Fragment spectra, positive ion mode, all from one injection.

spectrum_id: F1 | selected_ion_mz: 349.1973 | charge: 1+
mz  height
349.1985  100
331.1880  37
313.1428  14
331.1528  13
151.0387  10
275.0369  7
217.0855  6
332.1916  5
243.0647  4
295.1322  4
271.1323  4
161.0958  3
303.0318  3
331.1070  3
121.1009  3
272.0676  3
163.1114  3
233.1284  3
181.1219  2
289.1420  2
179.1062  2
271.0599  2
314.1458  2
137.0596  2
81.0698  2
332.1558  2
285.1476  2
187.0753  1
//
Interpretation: Tentative composition C18H30NaO5+. This scan alone may not settle the call. tR 251 s.

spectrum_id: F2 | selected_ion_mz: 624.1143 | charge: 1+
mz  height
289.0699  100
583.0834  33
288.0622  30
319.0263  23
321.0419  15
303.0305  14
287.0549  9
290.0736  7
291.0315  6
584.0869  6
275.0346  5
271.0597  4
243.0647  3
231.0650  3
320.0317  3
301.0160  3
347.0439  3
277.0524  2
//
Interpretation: Ion C30H26NO12S+, likely [M+NH4]+ of C30H22O12S; structure open. tR 251 s.
Peak assignments: 271.0597 = C15H11O5+; 287.0549 = C15H11O6+; 288.0622 = C15H12O6+•; 289.0699 = C15H13O6+; 291.0315 = C14H11O5S+; 319.0263 = C15H11O6S+; 321.0419 = C15H13O6S+

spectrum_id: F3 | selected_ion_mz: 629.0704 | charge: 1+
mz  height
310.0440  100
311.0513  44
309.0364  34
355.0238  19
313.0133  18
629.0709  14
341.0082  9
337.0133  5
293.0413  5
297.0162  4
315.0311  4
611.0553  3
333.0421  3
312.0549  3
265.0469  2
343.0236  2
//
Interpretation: Tentative composition C30H22NaO12S+. tR 252 s.

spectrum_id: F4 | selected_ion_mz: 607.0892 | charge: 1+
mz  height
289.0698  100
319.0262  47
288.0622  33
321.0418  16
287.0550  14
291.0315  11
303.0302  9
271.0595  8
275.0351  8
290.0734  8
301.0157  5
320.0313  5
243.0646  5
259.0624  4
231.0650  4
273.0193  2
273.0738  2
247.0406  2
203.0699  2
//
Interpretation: Tentative composition C30H23O12S+. tR 252 s.
Peak assignments: 243.0646 = C14H11O4+; 271.0595 = C15H11O5+; 287.0550 = C15H11O6+; 288.0622 = C15H12O6+•; 289.0698 = C15H13O6+; 291.0315 = C14H11O5S+; 301.0157 = C15H9O5S+; 319.0262 = C15H11O6S+; 321.0418 = C15H13O6S+

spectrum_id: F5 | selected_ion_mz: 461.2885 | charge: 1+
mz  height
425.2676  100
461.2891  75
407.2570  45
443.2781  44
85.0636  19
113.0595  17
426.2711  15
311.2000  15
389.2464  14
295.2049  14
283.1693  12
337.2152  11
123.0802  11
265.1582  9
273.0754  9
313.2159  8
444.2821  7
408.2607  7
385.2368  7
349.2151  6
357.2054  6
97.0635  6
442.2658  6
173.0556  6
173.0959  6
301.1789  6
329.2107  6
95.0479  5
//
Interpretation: Ion C27H41O6+, likely [M+H]+ of C27H40O6; structure open. tR 252 s.
Peak assignments: 113.0595 = C6H9O2+; 123.0802 = C8H11O+; 173.0959 = C12H13O+; 283.1693 = C19H23O2+; 295.2049 = C21H27O+; 301.1789 = C19H25O3+; 311.2000 = C21H27O2+; 313.2159 = C21H29O2+; 329.2107 = C21H29O3+; 349.2151 = C24H29O2+; 357.2054 = C22H29O4+; 385.2368 = C24H33O4+ loss of C3H8O2; 389.2464 = C27H33O2+ loss of H8O4; 407.2570 = C27H35O3+ loss of 3 H2O; 425.2676 = C27H37O4+ loss of 2 H2O; 443.2781 = C27H39O5+ loss of H2O; 461.2891 = C27H41O6+ (precursor)

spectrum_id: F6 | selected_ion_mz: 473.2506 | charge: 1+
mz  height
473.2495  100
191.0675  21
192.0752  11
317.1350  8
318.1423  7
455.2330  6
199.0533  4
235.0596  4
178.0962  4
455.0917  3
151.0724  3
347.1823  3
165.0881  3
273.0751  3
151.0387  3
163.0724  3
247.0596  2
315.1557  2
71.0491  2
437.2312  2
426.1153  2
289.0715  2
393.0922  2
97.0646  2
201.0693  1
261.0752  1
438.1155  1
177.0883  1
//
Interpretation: Ion C25H38NaO7+, likely [M+Na]+ of C25H38O7; structure open. tR 253 s.
Peak assignments: 71.0491 = C4H7O+; 97.0646 = C6H9O+; 151.0387 = C8H7O3+; 151.0724 = C7H12NaO2+; 163.0724 = C8H12NaO2+; 165.0881 = C8H14NaO2+; 177.0883 = C9H14NaO2+; 191.0675 = C9H12NaO3+; 201.0693 = C16H9+; 235.0596 = C12H11O5+; 247.0596 = C13H11O5+; 261.0752 = C14H13O5+; 315.1557 = C17H24NaO4+; 317.1350 = C16H22NaO5+; 318.1423 = C16H23NaO5+•; 347.1823 = C18H28NaO5+; 473.2495 = C25H38NaO7+ (precursor)

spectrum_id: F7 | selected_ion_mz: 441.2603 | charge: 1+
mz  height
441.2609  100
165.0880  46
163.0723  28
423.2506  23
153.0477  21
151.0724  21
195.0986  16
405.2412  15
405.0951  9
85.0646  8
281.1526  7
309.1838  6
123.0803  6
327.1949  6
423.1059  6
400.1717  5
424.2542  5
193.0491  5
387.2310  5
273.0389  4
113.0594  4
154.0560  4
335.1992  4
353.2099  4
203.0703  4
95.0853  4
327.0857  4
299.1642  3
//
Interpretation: Tentative composition C25H38NaO5+. tR 253 s.
Peak assignments: 85.0646 = C5H9O+; 95.0853 = C7H11+; 113.0594 = C6H9O2+; 123.0803 = C8H11O+; 151.0724 = C7H12NaO2+; 163.0723 = C8H12NaO2+; 165.0880 = C8H14NaO2+; 193.0491 = C10H9O4+; 195.0986 = C9H16NaO3+; 203.0703 = C12H11O3+; 299.1642 = C19H23O3+; 327.1949 = C21H27O3+; 335.1992 = C23H27O2+; 353.2099 = C23H29O3+ loss of C2H9NaO2; 423.2506 = C25H36NaO4+ loss of H2O; 441.2609 = C25H38NaO5+ (precursor)

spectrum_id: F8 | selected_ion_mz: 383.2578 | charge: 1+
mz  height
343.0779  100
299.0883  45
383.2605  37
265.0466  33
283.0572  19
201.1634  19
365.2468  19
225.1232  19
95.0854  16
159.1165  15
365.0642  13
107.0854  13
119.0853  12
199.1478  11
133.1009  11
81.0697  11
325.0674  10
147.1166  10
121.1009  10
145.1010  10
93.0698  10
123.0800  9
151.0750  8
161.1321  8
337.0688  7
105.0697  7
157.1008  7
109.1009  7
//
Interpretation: Tentative composition C25H35O3+. Much of the strong signal is not assigned to this ion. tR 253 s.

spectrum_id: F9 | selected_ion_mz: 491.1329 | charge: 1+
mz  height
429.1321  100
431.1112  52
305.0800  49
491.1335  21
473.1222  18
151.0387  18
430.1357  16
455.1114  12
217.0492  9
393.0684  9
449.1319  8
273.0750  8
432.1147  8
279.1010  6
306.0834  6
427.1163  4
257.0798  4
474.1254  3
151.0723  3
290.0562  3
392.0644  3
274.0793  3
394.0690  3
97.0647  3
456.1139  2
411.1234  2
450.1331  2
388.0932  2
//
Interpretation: Tentative composition C27H23O9+. tR 254 s.
Peak assignments: 151.0387 = C8H7O3+; 217.0492 = C12H9O4+; 273.0750 = C15H13O5+; 279.1010 = C18H15O3+; 305.0800 = C19H13O4+; 427.1163 = C26H19O6+ loss of CH2O2 + H2O; 429.1321 = C26H21O6+ loss of CH2O3; 431.1112 = C25H19O7+ loss of C2H4O2; 455.1114 = C27H19O7+ loss of 2 H2O; 473.1222 = C27H21O8+ loss of H2O; 491.1335 = C27H23O9+ (precursor)

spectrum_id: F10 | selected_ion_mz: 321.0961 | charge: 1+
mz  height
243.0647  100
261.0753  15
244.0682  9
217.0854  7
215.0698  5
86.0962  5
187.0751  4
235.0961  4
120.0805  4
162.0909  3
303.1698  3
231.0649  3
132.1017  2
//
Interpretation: Ion C16H17O7+, likely [M+H]+ of C16H16O7; structure open. tR 255 s.
Peak assignments: 187.0751 = C12H11O2+; 215.0698 = C13H11O3+; 217.0854 = C13H13O3+; 235.0961 = C13H15O4+ loss of C3H2O3; 243.0647 = C14H11O4+ loss of C2H6O3; 261.0753 = C14H13O5+ loss of C2H4O2

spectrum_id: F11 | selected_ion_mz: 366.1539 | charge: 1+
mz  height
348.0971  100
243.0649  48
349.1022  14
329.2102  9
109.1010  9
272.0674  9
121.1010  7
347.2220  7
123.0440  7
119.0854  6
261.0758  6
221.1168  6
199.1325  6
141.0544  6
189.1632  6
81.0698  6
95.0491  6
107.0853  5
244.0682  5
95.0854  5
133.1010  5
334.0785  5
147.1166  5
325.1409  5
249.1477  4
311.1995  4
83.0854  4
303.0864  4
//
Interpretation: Tentative composition C18H24NO7+. Much of the strong signal is not assigned to this ion. tR 255 s.

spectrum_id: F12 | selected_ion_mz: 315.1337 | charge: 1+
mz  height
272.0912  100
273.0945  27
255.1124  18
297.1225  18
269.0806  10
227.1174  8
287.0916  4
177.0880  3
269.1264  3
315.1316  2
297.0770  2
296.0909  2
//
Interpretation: Ion C17H19N2O4+, likely [M+H]+ of C17H18N2O4; structure open. This scan alone may not settle the call. tR 255 s.
Peak assignments: 227.1174 = C14H15N2O+ loss of C3H4O3; 255.1124 = C15H15N2O2+ loss of C2H4O2; 269.0806 = C16H13O4+ loss of CH6N2; 272.0912 = C15H14NO4+ loss of C2H5N; 297.1225 = C17H17N2O3+ loss of H2O; 315.1316 = C17H19N2O4+ (precursor)

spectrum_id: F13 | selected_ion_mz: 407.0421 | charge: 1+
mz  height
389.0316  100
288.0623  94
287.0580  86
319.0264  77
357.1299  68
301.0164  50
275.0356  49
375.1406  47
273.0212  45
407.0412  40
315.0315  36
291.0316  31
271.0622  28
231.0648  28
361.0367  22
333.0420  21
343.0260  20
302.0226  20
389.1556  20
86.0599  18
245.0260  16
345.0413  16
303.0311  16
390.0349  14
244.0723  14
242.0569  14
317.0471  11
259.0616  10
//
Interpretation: Tentative composition C18H15O9S+. tR 256 s.
Peak assignments: 231.0648 = C13H11O4+; 242.0569 = C14H10O4+•; 244.0723 = C14H12O4+•; 245.0260 = C13H9O3S+; 273.0212 = C14H9O4S+; 288.0623 = C15H12O6+•; 291.0316 = C14H11O5S+; 301.0164 = C15H9O5S+; 303.0311 = C15H11O5S+; 315.0315 = C16H11O5S+ loss of C2H4O4; 317.0471 = C16H13O5S+ loss of C2H2O4; 319.0264 = C15H11O6S+ loss of C3H4O3; 333.0420 = C16H13O6S+ loss of C2H2O3; 343.0260 = C17H11O6S+ loss of CH2O2 + H2O; 345.0413 = C17H13O6S+ loss of CH2O3; 361.0367 = C17H13O7S+ loss of CH2O2; 389.0316 = C18H13O8S+ loss of H2O; 407.0412 = C18H15O9S+ (precursor)

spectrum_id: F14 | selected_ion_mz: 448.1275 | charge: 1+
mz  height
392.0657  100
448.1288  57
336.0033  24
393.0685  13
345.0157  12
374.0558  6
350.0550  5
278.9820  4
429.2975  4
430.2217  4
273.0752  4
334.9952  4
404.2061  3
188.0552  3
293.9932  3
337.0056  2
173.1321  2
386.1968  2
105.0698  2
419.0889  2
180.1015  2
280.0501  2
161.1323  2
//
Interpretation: Reads as metal adduct ion. tR 256 s.

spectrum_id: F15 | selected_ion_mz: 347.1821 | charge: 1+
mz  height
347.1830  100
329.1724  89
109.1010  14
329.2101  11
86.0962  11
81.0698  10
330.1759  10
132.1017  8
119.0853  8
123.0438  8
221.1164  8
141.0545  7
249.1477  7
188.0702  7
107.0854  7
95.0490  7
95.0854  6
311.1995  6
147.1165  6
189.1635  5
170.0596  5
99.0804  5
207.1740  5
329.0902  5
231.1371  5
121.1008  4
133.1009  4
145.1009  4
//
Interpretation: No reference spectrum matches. No formula scored well. Losses from the precursor: H2O to 329.1724. Fragments with one fitting formula: 147.1165 C11H15+, 141.0545 C7H9O3+, 132.1017 C6H14NO2+, 123.0438 C7H7O2+, 121.1008 C9H13+, 119.0853 C9H11+, 109.1010 C8H13+, 107.0854 C8H11+, 99.0804 C6H11O+, 95.0854 C7H11+, 95.0490 C6H7O+, 86.0962 C5H12N+, 81.0698 C6H9+. tR 256 s.

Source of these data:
Organism or sample type: Alternaria
Mass spectrometer: Q Exactive
Sample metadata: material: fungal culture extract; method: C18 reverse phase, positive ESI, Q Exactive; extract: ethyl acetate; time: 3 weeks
Study: Chemical and Genetic Fungal Diversity
Keywords: LCMS, ALTERNARIA
